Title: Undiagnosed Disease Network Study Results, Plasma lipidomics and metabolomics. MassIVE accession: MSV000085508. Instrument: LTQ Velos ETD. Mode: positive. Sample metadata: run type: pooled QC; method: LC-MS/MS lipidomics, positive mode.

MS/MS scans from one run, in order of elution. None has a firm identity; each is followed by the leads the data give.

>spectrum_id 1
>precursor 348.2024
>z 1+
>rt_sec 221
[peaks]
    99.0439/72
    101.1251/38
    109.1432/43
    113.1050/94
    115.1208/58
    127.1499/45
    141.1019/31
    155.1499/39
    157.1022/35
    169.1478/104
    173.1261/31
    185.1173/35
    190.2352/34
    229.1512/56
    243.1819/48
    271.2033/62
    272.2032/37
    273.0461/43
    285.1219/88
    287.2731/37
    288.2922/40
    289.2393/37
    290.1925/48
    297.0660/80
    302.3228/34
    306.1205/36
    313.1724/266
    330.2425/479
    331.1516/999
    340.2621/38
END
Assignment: Ion formula probably C16H30NO7+. A better scan would help confirm this.

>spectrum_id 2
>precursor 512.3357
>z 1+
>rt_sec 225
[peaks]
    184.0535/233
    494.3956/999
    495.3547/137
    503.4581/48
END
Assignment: The ion is C24H51NO8P+. A better scan would help confirm this. Some main peaks are unassigned, so the spectrum may be mixed.

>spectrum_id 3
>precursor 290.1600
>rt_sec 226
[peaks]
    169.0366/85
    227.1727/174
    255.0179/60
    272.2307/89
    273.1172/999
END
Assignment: The ion is C13H24NO6+. A better scan would help confirm this. Some main peaks are unassigned, so the spectrum may be mixed.
